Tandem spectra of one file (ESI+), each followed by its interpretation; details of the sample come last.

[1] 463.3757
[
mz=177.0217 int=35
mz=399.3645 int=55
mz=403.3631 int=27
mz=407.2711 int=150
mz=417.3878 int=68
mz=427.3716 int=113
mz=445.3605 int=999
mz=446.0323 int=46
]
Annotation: Ion formula C29H51O4+; adduct and structure open. A better scan would help confirm this. Retention 31.1 min.

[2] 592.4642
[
mz=104.1067 int=999 (C5H14NO+)
mz=124.9994 int=92 (C2H6O4P+)
mz=184.0726 int=338 (C5H15NO4P+)
mz=298.3094 int=224 (C19H40NO+)
mz=321.2048 int=67
]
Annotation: Ion C32H67NO6P+, likely [M+H]+ of C32H66NO6P; structure open. Likely class: Glycerophospholipids. (p = 0.97). Retention 30.5 min.

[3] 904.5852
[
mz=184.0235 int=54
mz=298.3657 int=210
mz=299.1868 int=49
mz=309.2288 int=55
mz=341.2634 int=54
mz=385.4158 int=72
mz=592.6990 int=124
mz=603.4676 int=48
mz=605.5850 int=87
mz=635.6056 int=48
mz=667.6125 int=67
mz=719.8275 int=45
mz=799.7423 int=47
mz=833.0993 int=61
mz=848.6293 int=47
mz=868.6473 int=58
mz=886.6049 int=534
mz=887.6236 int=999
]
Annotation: Tentative composition C47H87NO13P+. Some main peaks are unassigned, so the spectrum may be mixed. Retention 30.7 min.

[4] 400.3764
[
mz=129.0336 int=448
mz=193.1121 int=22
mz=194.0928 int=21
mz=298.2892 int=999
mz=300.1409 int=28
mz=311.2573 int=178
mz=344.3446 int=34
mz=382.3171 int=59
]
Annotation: Tentative composition C24H50NO3+. A better scan would help confirm this. Retention 30.3 min.

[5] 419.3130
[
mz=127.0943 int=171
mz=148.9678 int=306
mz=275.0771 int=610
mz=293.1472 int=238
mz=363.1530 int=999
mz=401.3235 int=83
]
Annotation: Ion formula C26H43O4+; adduct and structure open. A better scan would help confirm this. Some main peaks are unassigned, so the spectrum may be mixed. Retention 30.3 min.

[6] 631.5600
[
mz=93.0695 int=186 (C7H9+)
mz=95.0852 int=999 (C7H11+)
mz=97.1007 int=378 (C7H13+)
mz=107.0850 int=194 (C8H11+)
mz=109.1006 int=638 (C8H13+)
mz=111.1163 int=202 (C8H15+)
mz=119.0848 int=76 (C9H11+)
mz=121.1006 int=350 (C9H13+)
mz=123.1163 int=356 (C9H15+)
mz=133.1005 int=113 (C10H13+)
mz=135.1162 int=238 (C10H15+)
mz=137.1315 int=158 (C10H17+)
mz=147.1160 int=95 (C11H15+)
mz=149.1314 int=108 (C11H17+)
mz=161.1316 int=99 (C12H17+)
mz=163.1473 int=90 (C12H19+)
mz=341.3032 int=479 (C21H41O3+)
mz=631.5627 int=882 (precursor)
]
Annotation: Ion C41H75O4+, likely [M+H-H2O]+ of C41H76O5; structure open. (p = 0.90). Retention 30.3 min.

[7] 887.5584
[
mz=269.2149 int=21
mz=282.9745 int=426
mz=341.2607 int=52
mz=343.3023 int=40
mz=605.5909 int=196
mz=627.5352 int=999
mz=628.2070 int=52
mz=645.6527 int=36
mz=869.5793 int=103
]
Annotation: Ion formula C45H85NaO13P+; adduct and structure open. A better scan would help confirm this. Retention 30.7 min.

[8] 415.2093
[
mz=91.0330 int=29
mz=119.0340 int=999 (C4H7O4+)
mz=126.9720 int=72
mz=132.9626 int=51
mz=171.0680 int=155
mz=247.0196 int=33
mz=270.2244 int=228
mz=271.2261 int=49
mz=277.0574 int=75
mz=279.0564 int=36
mz=295.0610 int=260
mz=298.2629 int=38
mz=359.1928 int=44
mz=397.2861 int=53
]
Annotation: Tentative composition C24H31O6+. A better scan would help confirm this. (p = 0.69). Retention 31.0 min.
Chance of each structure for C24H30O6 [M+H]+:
- Dimethyldibenzylidene sorbitol, Cc1ccc(C2OC3COC(c4ccc(C)c(C)c4)OC3C(C(O)CO)O2)cc1C, p=0.11
- CCc1ccc(C2OC3COC(c4ccc(CC)cc4)OC3C(C(O)CO)O2)cc1, p=0.06
- not listed, p=0.83

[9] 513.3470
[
mz=270.2776 int=31
mz=298.3091 int=49
mz=316.3194 int=29
mz=345.1591 int=25
mz=401.2218 int=338 (C24H34O3P+)
mz=457.2844 int=999 (C28H42O3P+ (loss of C4H8))
mz=513.3467 int=902 (precursor)
]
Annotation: Tentative composition C32H50O3P+. (p = 0.72). Retention 30.4 min.
Chance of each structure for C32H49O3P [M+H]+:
- CC(C)COp1oc2c(C(C)(C)C)cc(C(C)(C)C)cc2c2cc(C(C)(C)C)cc(C(C)(C)C)c2o1, p=0.12
- CCCCOp1oc2c(C(C)(C)C)cc(C(C)(C)C)cc2c2cc(C(C)(C)C)cc(C(C)(C)C)c2o1 (in silico), p=0.08
- CC(C)COp1oc2c(CC(C)C)cc(CC(C)C)cc2c2cc(CC(C)C)cc(CC(C)C)c2o1, p=0.04
- not listed, p=0.76

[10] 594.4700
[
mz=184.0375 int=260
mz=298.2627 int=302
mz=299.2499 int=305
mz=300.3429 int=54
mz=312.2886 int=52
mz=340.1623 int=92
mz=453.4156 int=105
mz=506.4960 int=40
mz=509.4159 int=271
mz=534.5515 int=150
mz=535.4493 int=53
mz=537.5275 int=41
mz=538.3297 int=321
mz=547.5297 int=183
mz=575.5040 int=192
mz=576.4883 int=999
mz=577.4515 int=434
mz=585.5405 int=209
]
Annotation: Tentative composition C35H64NO6+. Retention 30.9 min.

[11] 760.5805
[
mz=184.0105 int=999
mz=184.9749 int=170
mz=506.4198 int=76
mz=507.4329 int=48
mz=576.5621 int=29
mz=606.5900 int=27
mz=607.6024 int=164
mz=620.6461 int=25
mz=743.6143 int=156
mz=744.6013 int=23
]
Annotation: Ion formula C42H83NO8P+; adduct and structure open. A better scan would help confirm this. Retention 30.5 min.

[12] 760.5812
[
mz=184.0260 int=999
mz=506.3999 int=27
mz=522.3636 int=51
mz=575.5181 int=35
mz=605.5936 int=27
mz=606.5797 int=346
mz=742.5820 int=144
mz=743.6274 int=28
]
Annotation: Tentative composition C42H83NO8P+. A better scan would help confirm this. Some main peaks are unassigned, so the spectrum may be mixed. Retention 31.0 min.

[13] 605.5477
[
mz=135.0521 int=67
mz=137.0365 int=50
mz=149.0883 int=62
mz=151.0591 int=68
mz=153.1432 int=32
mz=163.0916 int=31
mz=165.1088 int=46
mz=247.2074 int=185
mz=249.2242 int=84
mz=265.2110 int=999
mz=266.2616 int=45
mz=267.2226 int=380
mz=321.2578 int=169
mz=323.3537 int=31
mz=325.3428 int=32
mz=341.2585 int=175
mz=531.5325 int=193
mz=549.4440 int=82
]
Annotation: Tentative composition C39H73O4+. Retention 30.8 min.

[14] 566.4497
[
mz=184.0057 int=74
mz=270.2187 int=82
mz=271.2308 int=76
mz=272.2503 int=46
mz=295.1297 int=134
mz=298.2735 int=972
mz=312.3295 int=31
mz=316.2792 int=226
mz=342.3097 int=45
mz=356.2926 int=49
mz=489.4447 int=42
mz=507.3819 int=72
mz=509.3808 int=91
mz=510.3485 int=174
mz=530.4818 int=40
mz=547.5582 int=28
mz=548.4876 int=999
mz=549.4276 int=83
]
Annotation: Ion formula C30H65NO6P+; adduct and structure open. A better scan would help confirm this. Retention 31.1 min.

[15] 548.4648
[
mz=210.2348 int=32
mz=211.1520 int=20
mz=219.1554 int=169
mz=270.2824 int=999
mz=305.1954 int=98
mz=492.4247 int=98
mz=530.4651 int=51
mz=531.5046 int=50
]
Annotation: Tentative composition C34H62NO4+. A better scan would help confirm this. Some main peaks are unassigned, so the spectrum may be mixed. Retention 30.4 min.

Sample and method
Source: Homo sapiens
Acquired on: LTQ Orbitrap Velos
Preparation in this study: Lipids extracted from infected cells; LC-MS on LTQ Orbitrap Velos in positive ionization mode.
Strain: 2B4
Method: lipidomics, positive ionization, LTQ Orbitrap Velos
Material: cells
Treatment: icSARS-CoV infection
Time: 48 h post-infection
Dose: MOI 5
Title: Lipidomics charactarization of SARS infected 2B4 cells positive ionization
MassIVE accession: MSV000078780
